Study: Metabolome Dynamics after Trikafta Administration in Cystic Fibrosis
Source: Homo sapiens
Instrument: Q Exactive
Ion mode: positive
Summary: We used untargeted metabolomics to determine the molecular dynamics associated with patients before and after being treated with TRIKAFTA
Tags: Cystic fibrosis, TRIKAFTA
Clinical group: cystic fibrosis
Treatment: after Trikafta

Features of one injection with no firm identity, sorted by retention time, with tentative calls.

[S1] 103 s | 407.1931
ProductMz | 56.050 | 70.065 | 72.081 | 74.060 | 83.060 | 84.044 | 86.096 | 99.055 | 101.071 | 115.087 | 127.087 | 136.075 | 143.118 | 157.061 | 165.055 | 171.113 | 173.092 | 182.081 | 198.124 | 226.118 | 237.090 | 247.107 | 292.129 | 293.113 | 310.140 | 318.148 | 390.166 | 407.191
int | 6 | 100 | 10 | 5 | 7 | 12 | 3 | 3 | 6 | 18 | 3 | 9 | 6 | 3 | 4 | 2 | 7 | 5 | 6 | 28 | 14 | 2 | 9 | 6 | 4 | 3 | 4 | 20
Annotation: [M+H]+ of C19H26N4O6; probably Pro-Gln-Tyr, NC(=O)CCC(NC(=O)C1CCCN1)C(=O)NC(Cc1ccc(O)cc1)C(=O)O or a near isomer. Class: Polypeptides.
Peak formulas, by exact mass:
- 56.050 C3H6N+
- 70.065 C4H8N+
- 72.081 C4H10N+
- 74.060 C3H8NO+
- 83.060 C4H7N2+
- 84.044 C4H6NO+
- 101.071 C4H9N2O+
- 115.087 C5H11N2O+
- 136.075 C8H10NO+
- 143.118 C7H15N2O+
- 173.092 C7H13N2O3+
- 182.081 C9H12NO3+
- 198.124 C9H16N3O2+
- 226.118 C10H16N3O3+ (loss of C9H11NO3)
- 292.129 C14H18N3O4+ (loss of C5H9NO2)
- 293.113 C14H17N2O5+ (loss of C5H10N2O)
- 407.191 C19H27N4O6+ precursor
Structure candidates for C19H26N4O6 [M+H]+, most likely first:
- Pro-Gln-Tyr, NC(=O)CCC(NC(=O)C1CCCN1)C(=O)NC(Cc1ccc(O)cc1)C(=O)O 73%
- something else 27%

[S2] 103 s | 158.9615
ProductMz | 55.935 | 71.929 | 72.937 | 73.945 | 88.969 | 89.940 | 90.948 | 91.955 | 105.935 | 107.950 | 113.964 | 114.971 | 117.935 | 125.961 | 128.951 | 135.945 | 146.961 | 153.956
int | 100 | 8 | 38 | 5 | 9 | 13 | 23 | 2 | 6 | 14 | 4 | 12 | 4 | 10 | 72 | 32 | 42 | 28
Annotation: Reads as inorganic or metal-containing ion.

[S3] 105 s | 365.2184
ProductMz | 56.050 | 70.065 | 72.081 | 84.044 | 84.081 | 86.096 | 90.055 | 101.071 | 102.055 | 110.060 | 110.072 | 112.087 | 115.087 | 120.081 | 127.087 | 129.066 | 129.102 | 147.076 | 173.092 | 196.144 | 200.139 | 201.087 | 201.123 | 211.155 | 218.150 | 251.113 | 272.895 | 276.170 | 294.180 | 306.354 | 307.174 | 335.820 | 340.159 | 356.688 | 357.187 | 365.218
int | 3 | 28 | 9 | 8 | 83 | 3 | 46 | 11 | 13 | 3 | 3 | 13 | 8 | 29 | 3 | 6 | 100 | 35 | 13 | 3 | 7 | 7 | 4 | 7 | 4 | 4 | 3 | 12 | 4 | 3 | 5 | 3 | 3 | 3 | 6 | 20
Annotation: [M+H]+ of C18H28N4O4; a weak lead is Lys-Ala-Phe, CC(NC(=O)C(N)CCCCN)C(=O)NC(Cc1ccccc1)C(=O)O or something close to it.
Peak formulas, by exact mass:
- 70.065 C4H8N+
- 72.081 C4H10N+
- 84.044 C4H6NO+
- 84.081 C5H10N+
- 90.055 C3H8NO2+
- 101.071 C4H9N2O+
- 102.055 C4H8NO2+
- 112.087 C5H10N3+
- 115.087 C5H11N2O+
- 120.081 C8H10N+
- 129.066 C5H9N2O2+
- 129.102 C6H13N2O+
- 147.076 C5H11N2O3+
- 173.092 C7H13N2O3+ (loss of C11H16N2O)
- 200.139 C9H18N3O2+ (loss of C9H11NO2)
- 201.087 C8H13N2O4+ (loss of C10H16N2)
- 211.155 C10H19N4O+ (loss of C8H10O3)
- 276.170 C15H22N3O2+ (loss of C3H7NO2)
- 365.218 C18H29N4O4+ precursor
Structure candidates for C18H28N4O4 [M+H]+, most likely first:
- Lys-Ala-Phe, CC(NC(=O)C(N)CCCCN)C(=O)NC(Cc1ccccc1)C(=O)O 56%
- something else 44%

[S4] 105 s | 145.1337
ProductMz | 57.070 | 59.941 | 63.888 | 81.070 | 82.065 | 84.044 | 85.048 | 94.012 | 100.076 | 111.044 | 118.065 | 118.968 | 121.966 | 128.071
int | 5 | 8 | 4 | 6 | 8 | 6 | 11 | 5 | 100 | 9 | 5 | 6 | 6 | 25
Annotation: C7H17N2O+; most likely C7H16N2O as [M+H]+. No structure assigned.
Peak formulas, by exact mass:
- 57.070 C4H9+ (loss of C3H8N2O)
- 81.070 C6H9+ (loss of CH8N2O)
- 82.065 C5H8N+ (loss of C2H9NO)
- 100.076 C5H10NO+ (loss of C2H7N)

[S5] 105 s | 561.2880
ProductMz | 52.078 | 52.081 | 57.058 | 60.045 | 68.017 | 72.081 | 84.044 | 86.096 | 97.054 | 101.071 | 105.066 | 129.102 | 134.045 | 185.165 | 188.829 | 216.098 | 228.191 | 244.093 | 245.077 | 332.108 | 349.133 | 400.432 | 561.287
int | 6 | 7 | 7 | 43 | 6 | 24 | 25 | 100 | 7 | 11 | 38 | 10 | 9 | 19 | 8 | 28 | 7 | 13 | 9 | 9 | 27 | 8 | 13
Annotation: Fragments with one fitting formula: 129.102 C6H13N2O+, 105.066 C3H9N2O2+, 101.071 C4H9N2O+, 86.096 C5H12N+, 84.044 C4H6NO+, 72.081 C4H10N+, 60.045 C2H6NO+.

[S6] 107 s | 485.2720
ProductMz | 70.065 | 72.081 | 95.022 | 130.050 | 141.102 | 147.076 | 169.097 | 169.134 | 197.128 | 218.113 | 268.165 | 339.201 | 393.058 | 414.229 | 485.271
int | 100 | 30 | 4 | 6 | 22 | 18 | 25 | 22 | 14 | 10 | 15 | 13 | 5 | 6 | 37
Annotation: Best ion formula, uncertain: C21H37N6O7+. Another ion of the same compound would help confirm this.
Peak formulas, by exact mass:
- 70.065 C4H8N+
- 72.081 C4H10N+
- 130.050 C5H8NO3+
- 141.102 C7H13N2O+
- 147.076 C5H11N2O3+
- 169.097 C8H13N2O2+
- 169.134 C9H17N2O+
- 197.128 C10H17N2O2+
- 218.113 C8H16N3O4+
- 268.165 C13H22N3O3+
- 485.271 C21H37N6O7+ precursor

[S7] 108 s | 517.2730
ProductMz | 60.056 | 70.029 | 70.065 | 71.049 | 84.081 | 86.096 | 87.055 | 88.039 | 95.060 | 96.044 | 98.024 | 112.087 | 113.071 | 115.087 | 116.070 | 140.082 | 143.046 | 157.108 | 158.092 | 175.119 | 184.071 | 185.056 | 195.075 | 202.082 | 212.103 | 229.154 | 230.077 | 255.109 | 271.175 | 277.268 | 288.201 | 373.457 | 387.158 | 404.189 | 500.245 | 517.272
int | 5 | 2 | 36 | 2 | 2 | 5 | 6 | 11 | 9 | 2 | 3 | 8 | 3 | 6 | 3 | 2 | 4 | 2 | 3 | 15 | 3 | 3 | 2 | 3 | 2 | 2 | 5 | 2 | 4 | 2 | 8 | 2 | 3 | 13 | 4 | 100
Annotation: Neutral losses: NH3 to 500.245. Fragments with one fitting formula: 158.092 C6H12N3O2+, 157.108 C6H13N4O+, 143.046 C5H7N2O3+, 140.082 C6H10N3O+, 116.070 C5H10NO2+, 115.087 C5H11N2O+, 113.071 C5H9N2O+, 112.087 C5H10N3+, 98.024 C4H4NO2+, 95.060 C5H7N2+, 88.039 C3H6NO2+, 87.055 C3H7N2O+, 86.096 C5H12N+, 84.081 C5H10N+, 71.049 C4H7O+, 70.065 C4H8N+, 70.029 C3H4NO+. Tentative formulas, best first: C20H37N8O8+ 0.29.

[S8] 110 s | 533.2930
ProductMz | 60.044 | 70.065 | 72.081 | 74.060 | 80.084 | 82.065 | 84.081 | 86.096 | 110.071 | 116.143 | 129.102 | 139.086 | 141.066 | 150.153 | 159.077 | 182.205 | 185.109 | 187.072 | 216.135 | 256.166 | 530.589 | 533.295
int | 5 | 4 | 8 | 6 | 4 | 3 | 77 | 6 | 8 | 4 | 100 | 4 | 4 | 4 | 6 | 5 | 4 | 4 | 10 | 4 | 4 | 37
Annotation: Fragments with one fitting formula: 159.077 C6H11N2O3+, 129.102 C6H13N2O+, 110.071 C5H8N3+, 86.096 C5H12N+, 84.081 C5H10N+, 74.060 C3H8NO+, 72.081 C4H10N+.
